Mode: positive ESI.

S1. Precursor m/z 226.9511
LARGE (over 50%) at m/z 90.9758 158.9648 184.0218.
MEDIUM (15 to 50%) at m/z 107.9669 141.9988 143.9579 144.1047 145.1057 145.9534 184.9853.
Likely inorganic or metal-containing ion. Eluted at 13.8 min.

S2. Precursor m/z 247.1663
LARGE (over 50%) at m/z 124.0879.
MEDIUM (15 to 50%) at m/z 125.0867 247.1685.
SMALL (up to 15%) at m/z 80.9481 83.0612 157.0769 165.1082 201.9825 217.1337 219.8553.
The ion is C12H19N6+. This scan alone may not settle the call. Eluted at 13.8 min.

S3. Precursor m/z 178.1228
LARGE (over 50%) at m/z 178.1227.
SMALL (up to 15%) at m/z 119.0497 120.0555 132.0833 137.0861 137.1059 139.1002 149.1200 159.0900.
Best ion formula, uncertain: C11H16NO+. Eluted at 14.6 min.

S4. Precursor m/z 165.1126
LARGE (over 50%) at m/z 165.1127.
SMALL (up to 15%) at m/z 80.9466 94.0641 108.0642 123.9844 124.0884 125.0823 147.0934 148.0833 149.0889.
Best ion formula, uncertain: C8H13N4+. This scan alone may not settle the call. Eluted at 13.1 min.

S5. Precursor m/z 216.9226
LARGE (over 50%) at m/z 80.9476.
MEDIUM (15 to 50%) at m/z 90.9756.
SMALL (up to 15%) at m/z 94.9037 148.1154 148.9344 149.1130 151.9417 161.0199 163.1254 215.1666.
Likely salt cluster ion: C2H2O4ClNa4+. Eluted at 14.0 min.

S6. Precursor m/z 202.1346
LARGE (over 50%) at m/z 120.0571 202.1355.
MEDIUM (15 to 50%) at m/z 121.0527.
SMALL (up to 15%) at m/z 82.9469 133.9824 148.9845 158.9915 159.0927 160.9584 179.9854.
The ion is C11H21ClN+. This scan alone may not settle the call. Eluted at 14.5 min.
Fragment ions: 202.1355 precursor; 159.0927 C9H16Cl+ loss of C2H5N; 120.0571 C5H11ClN+ loss of C6H10

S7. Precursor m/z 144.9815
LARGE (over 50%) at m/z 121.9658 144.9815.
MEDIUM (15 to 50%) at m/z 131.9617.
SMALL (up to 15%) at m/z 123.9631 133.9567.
Likely inorganic or metal-containing ion. Eluted at 13.7 min.

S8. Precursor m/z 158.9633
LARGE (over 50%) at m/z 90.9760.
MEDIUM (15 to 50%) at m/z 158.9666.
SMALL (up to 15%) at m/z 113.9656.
Likely salt cluster ion: C2H2O4Na3+. This scan alone may not settle the call. Eluted at 13.8 min.

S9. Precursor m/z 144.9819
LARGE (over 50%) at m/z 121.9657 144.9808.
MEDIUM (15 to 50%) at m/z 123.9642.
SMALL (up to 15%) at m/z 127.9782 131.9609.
Likely inorganic or metal-containing ion. Eluted at 13.1 min.

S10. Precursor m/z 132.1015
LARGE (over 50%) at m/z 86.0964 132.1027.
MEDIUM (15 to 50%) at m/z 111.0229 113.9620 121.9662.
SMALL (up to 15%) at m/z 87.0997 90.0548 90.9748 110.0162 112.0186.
Tentatively Leucine, CC(C)CC(N)C(=O)O or a related isomer (C6H13NO2, [M+H]+). Class: Carboxylic acids and derivatives. This scan alone may not settle the call. Eluted at 14.1 min.
Structure candidates for C6H13NO2 [M+H]+, most likely first: 0.58 Leucine, CC(C)CC(N)C(=O)O; 0.08 Isoleucine, CCC(C)C(N)C(=O)O; 0.34 not listed
Fragment ions: 132.1027 precursor; 90.0548 C3H8NO2+ loss of C3H6; 86.0964 C5H12N+ loss of CH2O2

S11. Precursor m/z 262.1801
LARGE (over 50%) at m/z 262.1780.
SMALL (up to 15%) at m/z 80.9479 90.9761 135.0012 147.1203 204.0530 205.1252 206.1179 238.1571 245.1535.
Losses from the precursor: NH3 to 245.1535, C4H8 to 206.1179. No confident formula. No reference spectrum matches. Eluted at 13.9 min.

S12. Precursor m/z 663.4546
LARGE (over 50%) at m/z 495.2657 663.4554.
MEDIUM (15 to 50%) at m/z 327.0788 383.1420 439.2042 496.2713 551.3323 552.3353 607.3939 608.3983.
Likely Tris(2,4-di-tert-butylphenyl)phosphate, CC(C)(C)c1ccc(OP(=O)(Oc2ccc(C(C)(C)C)cc2C(C)(C)C)Oc2ccc(C(C)(C)C)cc2C(C)(C)C)c(C(C)(C)C)c1 or a close isomer (C42H63O4P, [M+H]+). Class: Organic phosphoric acids and derivatives. Eluted at 13.4 min.
Structure candidates for C42H63O4P [M+H]+, most likely first: 0.40 Tris(2,4-di-tert-butylphenyl)phosphate, CC(C)(C)c1ccc(OP(=O)(Oc2ccc(C(C)(C)C)cc2C(C)(C)C)Oc2ccc(C(C)(C)C)cc2C(C)(C)C)c(C(C)(C)C)c1; 0.60 not listed
Fragment ions: 663.4554 precursor; 552.3353 C34H49O4P+•; 495.2657 C30H40O4P+; 439.2042 C26H32O4P+; 383.1420 C22H24O4P+

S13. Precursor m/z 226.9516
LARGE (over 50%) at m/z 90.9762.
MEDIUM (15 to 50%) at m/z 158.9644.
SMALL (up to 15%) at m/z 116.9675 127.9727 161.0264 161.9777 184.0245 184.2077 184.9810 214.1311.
Likely inorganic or metal-containing ion. Eluted at 14.4 min.

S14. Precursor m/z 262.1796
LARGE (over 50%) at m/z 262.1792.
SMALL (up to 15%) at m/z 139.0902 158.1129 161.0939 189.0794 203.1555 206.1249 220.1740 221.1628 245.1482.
The ion is C16H24NO2+. This scan alone may not settle the call. Eluted at 14.5 min.

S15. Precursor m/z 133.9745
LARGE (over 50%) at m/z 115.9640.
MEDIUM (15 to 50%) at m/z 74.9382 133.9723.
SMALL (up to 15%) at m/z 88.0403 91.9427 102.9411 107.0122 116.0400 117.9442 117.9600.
Likely inorganic or metal-containing ion. Eluted at 14.7 min.

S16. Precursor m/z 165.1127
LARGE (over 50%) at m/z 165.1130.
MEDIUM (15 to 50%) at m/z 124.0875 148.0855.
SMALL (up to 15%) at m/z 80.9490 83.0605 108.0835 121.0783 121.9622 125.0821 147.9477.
Best ion formula, uncertain: C8H13N4+. This scan alone may not settle the call. Eluted at 13.6 min.

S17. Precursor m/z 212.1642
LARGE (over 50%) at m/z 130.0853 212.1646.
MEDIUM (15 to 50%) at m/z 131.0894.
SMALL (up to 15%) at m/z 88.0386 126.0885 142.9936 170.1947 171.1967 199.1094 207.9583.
Likely formula C12H21NO2 ([M+H]+, ion C12H22NO2+). Eluted at 14.1 min.
Fragment ions: 212.1646 precursor; 130.0853 C6H12NO2+ loss of C6H10; 88.0386 C3H6NO2+

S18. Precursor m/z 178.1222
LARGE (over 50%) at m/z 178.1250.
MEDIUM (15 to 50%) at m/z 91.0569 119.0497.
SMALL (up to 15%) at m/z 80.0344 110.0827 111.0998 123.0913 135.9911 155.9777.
Losses from the precursor: C3H9N to 119.0497. Fragments with one fitting formula: 123.0913 C7H11N2+. No confident formula. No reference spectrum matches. Eluted at 13.4 min.

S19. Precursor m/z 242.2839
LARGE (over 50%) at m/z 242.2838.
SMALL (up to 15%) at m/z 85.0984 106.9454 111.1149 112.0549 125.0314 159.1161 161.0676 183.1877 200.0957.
Best ion formula, uncertain: C16H36N+. Eluted at 14.6 min.

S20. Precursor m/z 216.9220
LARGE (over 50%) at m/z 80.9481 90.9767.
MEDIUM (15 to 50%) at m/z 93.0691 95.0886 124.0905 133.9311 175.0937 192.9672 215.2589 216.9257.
Likely salt cluster ion: C2H2O4ClNa4+. This scan alone may not settle the call. Eluted at 13.5 min.

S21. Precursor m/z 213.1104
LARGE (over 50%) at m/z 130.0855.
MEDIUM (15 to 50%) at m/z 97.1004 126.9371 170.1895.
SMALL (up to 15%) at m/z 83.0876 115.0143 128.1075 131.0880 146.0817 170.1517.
Fragments with one fitting formula: 146.0817 C6H12NO3+, 97.1004 C7H13+. No confident formula. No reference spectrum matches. Eluted at 14.0 min.

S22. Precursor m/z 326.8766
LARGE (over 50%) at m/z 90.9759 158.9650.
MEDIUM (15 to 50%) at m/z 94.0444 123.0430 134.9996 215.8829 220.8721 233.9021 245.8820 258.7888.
Likely inorganic or metal-containing ion. Eluted at 14.3 min.

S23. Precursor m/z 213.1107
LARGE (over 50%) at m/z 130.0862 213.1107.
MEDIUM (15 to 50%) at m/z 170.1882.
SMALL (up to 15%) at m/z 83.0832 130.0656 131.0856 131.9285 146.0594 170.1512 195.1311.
Fragments with one fitting formula: 130.0656 C9H8N+. No confident formula. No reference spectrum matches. Eluted at 13.2 min.

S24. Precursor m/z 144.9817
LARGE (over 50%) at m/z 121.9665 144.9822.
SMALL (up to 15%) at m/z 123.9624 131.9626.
Likely inorganic or metal-containing ion. Eluted at 14.3 min.

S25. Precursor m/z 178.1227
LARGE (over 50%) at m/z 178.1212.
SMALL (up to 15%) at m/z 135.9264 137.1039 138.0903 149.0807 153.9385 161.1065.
The ion is C11H16NO+. This scan alone may not settle the call. Eluted at 14.1 min.

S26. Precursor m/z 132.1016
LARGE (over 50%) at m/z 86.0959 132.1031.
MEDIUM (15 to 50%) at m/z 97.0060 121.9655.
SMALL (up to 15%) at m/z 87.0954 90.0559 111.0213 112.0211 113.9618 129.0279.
Likely formula C6H13NO2 ([M+H]+, ion C6H14NO2+). Eluted at 13.5 min.

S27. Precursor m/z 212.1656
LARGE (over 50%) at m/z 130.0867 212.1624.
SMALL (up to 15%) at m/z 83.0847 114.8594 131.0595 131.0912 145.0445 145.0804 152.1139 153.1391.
Fragments with one fitting formula: 153.1391 C9H17N2+, 130.0867 C6H12NO2+, 83.0847 C6H11+. No confident formula. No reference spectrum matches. Eluted at 13.6 min.

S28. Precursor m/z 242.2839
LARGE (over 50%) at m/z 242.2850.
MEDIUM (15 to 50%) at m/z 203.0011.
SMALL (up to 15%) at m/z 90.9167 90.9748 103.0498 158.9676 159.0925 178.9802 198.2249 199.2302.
Best ion formula, uncertain: C16H36N+. Eluted at 13.5 min.

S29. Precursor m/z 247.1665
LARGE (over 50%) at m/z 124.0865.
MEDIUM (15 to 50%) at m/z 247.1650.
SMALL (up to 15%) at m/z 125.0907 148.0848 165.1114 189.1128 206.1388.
Best ion formula, uncertain: C12H19N6+. This scan alone may not settle the call. Eluted at 14.7 min.
Fragment ions: 247.1650 precursor; 206.1388 C10H16N5+ loss of C2H3N; 189.1128 C10H13N4+ loss of C2H6N2; 124.0865 C6H10N3+

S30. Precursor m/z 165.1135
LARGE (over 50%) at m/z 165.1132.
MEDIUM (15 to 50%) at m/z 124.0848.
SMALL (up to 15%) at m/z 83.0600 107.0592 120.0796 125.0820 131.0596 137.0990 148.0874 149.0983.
Best ion formula, uncertain: C8H13N4+. Eluted at 14.7 min.

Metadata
Mass spectrometer: maXis
Sample metadata: run type: pooled QC
Project: CalTech murine model autism study
